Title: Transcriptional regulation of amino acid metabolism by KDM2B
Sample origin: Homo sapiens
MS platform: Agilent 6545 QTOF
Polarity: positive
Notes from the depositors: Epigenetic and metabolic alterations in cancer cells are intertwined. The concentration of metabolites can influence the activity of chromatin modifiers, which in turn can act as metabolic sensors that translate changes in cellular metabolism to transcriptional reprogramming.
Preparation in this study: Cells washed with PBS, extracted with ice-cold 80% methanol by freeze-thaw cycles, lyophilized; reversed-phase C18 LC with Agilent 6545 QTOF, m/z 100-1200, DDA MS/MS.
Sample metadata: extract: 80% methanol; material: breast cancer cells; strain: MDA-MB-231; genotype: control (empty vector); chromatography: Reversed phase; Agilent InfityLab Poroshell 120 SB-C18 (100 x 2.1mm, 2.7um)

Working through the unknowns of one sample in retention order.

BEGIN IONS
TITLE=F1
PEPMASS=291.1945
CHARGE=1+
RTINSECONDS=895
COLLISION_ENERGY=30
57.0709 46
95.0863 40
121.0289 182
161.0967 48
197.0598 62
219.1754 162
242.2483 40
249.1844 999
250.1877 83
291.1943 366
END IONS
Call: Ion formula probably C18H27O3+. This spectrum alone may not be enough to confirm it.

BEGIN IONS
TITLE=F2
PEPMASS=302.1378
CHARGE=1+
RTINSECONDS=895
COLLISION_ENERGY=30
57.0705 49 C4H9+
61.0406 65
69.0707 58 C5H9+
71.0863 63 C5H11+
81.0707 61 C6H9+
83.0862 59 C6H11+
95.0863 57 C7H11+
97.1017 62 C7H13+
105.0339 267 C7H5O+
109.1014 57 C8H13+
121.1024 50 C9H13+
123.0804 42 C8H11O+
133.1012 55 C10H13+
163.0752 999 C10H11O2+
164.0795 44
212.2381 48
240.2334 95
267.1966 51
END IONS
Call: Tentatively CC(COC(=O)c1ccccc1)OC(=O)c1ccccc1 (C17H16O4, [M+NH4]+). Likely class: Benzene and substituted derivatives. (p = 0.67).
Ranked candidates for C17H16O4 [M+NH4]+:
  CC(COC(=O)c1ccccc1)OC(=O)c1ccccc1 (67%)
  other (33%)

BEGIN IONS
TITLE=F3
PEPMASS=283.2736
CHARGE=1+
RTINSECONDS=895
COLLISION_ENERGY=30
55.0552 58 C4H7+
57.0709 178 C4H9+
61.0406 126
67.0552 75 C5H7+
69.0706 207 C5H9+
71.0863 155 C5H11+
73.0403 999 C2H5N2O+
81.0711 185 C6H9+
83.0863 219 C6H11+
85.1018 108 C6H13+
89.0605 89
93.0708 53 C7H9+
95.0863 260 C7H11+
97.1016 170 C7H13+
107.0859 74 C8H11+
109.1017 187 C8H13+
111.1177 78 C8H15+
121.1011 97 C9H13+
123.1167 112 C9H15+
125.1325 62 C9H17+
135.1176 120 C10H15+
149.1320 73 C11H17+
163.1485 68
240.2687 76 C16H34N+ (HNCO lost)
247.2414 57
251.0456 113
265.2520 72
283.2741 585 precursor
END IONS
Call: Ion C17H35N2O+, likely [M+H]+ of C17H34N2O; structure open. (p = 0.81).
Ranked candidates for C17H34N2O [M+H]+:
  [(Z)-hexadec-7-enyl]urea, CCCCCCCCC=CCCCCCCNC(N)=O (46%)
  other (54%)

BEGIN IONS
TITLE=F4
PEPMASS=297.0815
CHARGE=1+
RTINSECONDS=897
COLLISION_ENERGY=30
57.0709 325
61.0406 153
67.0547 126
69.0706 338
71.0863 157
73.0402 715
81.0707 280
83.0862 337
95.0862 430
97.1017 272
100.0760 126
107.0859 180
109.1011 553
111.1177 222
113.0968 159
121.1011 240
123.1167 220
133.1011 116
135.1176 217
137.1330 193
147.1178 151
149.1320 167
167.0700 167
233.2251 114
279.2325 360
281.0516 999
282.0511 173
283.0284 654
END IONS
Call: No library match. No formula scored well. By mass alone: 147.1178 C11H15+, 135.1176 C10H15+, 113.0968 C7H13O+, 111.1177 C8H15+, 107.0859 C8H11+, 100.0760 C5H10NO+, 97.1017 C7H13+, 95.0862 C7H11+, 83.0862 C6H11+, 73.0402 C2H5N2O+, 71.0863 C5H11+, 69.0706 C5H9+, 67.0547 C5H7+.

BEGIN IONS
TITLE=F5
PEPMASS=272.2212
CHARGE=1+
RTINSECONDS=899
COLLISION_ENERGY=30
55.0552 283 C4H7+
57.0709 472 C4H9+
67.0552 195 C5H7+
69.0707 354 C5H9+
81.0707 369 C6H9+
83.0862 377 C6H11+
95.0863 716 C7H11+
97.1017 392 C7H13+
107.0860 237 C8H11+
109.1014 633 C8H13+
111.0444 233 C6H7O2+
113.0956 197 C7H13O+
119.0853 190 C9H11+
121.1024 242 C9H13+
123.1167 346 C9H15+
135.1176 291 C10H15+
137.0965 205 C9H13O+
149.1320 170 C11H17+
161.0967 581
167.1069 181
169.0850 156
177.1647 317 C13H21+ (C2H9NO3 lost)
187.1494 161 C14H19+ (CH11NO3 lost)
194.1923 310
195.1377 265 C12H19O2+ (C3H11NO lost)
211.1484 341
240.1940 999
254.2103 372
END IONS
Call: Ion C15H30NO3+, likely [M+NH4]+ of C15H26O3; structure open. (p = 0.89)

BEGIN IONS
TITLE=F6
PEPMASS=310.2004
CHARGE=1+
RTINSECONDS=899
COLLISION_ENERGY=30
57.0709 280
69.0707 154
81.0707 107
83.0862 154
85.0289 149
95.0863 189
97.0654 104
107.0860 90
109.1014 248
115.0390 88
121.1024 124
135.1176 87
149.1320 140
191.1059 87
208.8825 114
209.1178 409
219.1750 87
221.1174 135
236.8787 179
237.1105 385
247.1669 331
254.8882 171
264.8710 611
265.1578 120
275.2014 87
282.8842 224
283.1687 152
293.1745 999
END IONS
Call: Composition C17H28NO4+; not identified further. A better scan would help confirm this.

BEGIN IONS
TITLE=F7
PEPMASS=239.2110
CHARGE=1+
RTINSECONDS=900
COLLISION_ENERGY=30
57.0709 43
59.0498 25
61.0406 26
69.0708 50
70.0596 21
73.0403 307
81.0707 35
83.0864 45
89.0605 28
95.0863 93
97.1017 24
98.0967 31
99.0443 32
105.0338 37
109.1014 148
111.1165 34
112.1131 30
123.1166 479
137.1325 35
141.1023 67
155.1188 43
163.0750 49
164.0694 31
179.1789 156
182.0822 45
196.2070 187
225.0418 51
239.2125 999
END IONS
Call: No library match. No formula scored well. Mass differences fit HNCO to 196.2070. By mass alone: 155.1188 C8H15N2O+, 141.1023 C7H13N2O+, 137.1325 C10H17+, 109.1014 C8H13+, 98.0967 C6H12N+, 95.0863 C7H11+, 83.0864 C6H11+, 73.0403 C2H5N2O+, 59.0498 C3H7O+.

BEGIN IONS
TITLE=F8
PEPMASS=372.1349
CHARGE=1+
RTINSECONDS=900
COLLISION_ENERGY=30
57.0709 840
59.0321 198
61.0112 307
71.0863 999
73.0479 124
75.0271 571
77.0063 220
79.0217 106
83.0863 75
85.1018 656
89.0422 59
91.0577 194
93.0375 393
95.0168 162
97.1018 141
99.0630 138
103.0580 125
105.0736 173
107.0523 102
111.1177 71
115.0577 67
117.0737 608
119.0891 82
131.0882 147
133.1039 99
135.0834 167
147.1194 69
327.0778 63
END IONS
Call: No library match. No formula scored well. By mass alone: 111.1177 C8H15+, 97.1018 C7H13+, 85.1018 C6H13+, 83.0863 C6H11+, 71.0863 C5H11+. The spectrum may be mixed.

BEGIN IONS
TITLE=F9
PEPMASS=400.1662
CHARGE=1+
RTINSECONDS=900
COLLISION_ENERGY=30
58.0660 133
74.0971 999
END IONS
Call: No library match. Tentative formulas, best first: C22H27NO4P+ (75% of fragment height). By mass alone: 74.0971 C4H12N+.

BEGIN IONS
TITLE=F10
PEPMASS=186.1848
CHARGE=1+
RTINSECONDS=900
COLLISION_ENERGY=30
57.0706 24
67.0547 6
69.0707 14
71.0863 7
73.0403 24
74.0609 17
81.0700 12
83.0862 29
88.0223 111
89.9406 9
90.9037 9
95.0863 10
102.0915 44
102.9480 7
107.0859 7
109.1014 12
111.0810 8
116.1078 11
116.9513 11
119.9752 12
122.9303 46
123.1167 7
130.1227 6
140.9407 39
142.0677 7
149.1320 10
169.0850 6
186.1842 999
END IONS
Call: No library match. No formula scored well. By mass alone: 130.1227 C7H16NO+, 116.1078 C6H14NO+, 102.0915 C5H12NO+, 83.0862 C6H11+, 71.0863 C5H11+, 57.0706 C4H9+.

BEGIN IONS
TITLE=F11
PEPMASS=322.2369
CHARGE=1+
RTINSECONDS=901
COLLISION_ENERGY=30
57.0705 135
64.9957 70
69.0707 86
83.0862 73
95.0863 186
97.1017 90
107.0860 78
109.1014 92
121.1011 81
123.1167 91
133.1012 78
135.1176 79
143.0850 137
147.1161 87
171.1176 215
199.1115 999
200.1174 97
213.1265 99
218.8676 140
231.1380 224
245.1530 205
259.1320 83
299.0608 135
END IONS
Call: Ion C19H32NO3+, likely [M+NH4]+ of C19H28O3; structure open. Much of the strong signal is not assigned to this ion.

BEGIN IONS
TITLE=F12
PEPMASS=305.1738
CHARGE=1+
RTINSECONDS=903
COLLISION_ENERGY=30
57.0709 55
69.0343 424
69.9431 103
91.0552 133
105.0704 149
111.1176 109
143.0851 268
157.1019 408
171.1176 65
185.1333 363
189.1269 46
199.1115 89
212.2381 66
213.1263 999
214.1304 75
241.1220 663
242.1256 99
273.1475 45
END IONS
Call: Composition C18H25O4+; not identified further.

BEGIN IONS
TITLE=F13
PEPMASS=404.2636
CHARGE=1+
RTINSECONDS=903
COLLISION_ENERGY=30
57.0708 169 C4H9+
71.0862 308 C5H11+
81.0707 55 C6H9+
83.0862 55 C6H11+
85.1018 140 C6H13+
93.0367 68
95.0160 56
97.1017 44 C7H13+
99.0810 137 C6H11O+
113.0603 40 C6H9O2+
117.0732 131
121.1024 59 C9H13+
135.1176 58 C10H15+
139.1113 99 C9H15O+
149.0233 57 C8H5O3+
151.1120 91 C10H15O+
163.1129 67 C11H15O+
259.2072 57 C18H27O+
277.2169 805 C18H29O2+
278.2180 91
295.2279 999 C18H31O3+
296.2291 127
END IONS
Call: Ion formula probably C20H38NO7+. This spectrum alone may not be enough to confirm it. (p = 0.54)

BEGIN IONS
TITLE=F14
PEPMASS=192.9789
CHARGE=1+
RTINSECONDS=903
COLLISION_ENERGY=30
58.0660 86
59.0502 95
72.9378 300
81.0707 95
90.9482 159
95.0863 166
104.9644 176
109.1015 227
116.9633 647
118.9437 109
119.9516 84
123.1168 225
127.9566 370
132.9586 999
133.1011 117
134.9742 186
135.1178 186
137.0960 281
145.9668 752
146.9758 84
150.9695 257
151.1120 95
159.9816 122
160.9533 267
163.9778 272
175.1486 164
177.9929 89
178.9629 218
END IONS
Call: Likely inorganic or metal-containing ion. (p = 0.80)

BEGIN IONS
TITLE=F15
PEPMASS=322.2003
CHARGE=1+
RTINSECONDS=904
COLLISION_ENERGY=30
57.0709 52 C4H9+
69.0342 182 C4H5O+
95.0863 46 C7H11+
107.0490 999 C7H7O+
121.0645 41 C8H9O+
143.0844 109
157.1020 80 C12H13+
171.1176 57 C13H15+
185.1333 84 C14H17+
199.1113 317
213.1261 328
217.0699 59
241.1219 342
245.1530 61
END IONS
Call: Ion C18H28NO4+, likely [M+NH4]+ of C18H24O4; structure open. (p = 0.86)

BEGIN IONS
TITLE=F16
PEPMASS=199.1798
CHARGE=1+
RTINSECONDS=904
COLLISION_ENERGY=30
55.0552 50 C4H7+
57.0709 70 C4H9+
69.0707 187 C5H9+
71.0499 45 C4H7O+
72.0452 65 C3H6NO+
73.0402 362 C2H5N2O+
74.0972 608 C4H12N+
81.0705 71 C6H9+
83.0863 185 C6H11+
85.0653 43 C5H9O+
95.0863 67 C7H11+
97.1015 84 C7H13+
100.0760 211 C5H10NO+ (C6H13N lost)
104.9481 59
107.0492 999 C7H7O+ (C4H16N2 lost)
111.1166 116 C8H15+ (C3H8N2O lost)
121.1011 54 C9H13+ (C2H10N2O lost)
134.9583 94
143.0850 54
149.0595 41
152.9698 111
163.1485 68
182.1897 48
199.1810 561 precursor
END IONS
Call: Ion C11H23N2O+, likely [M+H]+ of C11H22N2O; structure open. (p = 0.78)

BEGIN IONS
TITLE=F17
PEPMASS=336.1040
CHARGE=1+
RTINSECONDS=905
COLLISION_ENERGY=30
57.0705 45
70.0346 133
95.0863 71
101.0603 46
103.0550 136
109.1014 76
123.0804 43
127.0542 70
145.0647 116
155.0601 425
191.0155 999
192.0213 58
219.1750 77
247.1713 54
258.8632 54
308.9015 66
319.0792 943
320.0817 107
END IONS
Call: Ion C20H18NO2S+, likely [M+NH4]+ of C20H14O2S; structure open.

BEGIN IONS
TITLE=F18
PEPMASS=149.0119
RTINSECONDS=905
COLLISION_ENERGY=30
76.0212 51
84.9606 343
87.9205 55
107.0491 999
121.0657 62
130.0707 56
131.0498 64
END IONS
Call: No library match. No formula scored well.

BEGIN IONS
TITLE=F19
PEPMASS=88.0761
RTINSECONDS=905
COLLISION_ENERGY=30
56.0502 13 C3H6N+ (CH4O lost)
60.0818 18 C3H10N+ (CO lost)
69.0707 12
70.0657 265 C4H8N+ (H2O lost)
72.9988 43
88.0763 999 precursor
END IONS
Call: Composition C4H10NO+; not identified further. (p = 0.92).
Ranked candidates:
  Diethanolamine, OCCNCCO as [M+H-H2O]+ (28%)
  1,2-dimethylaziridin-2-ol, CN1CC1(C)O as [M+H]+ (5%)
  2-(1-Aziridinyl)ethanol, OCCN1CC1 as [M+H]+ (4%)
  other (63%)
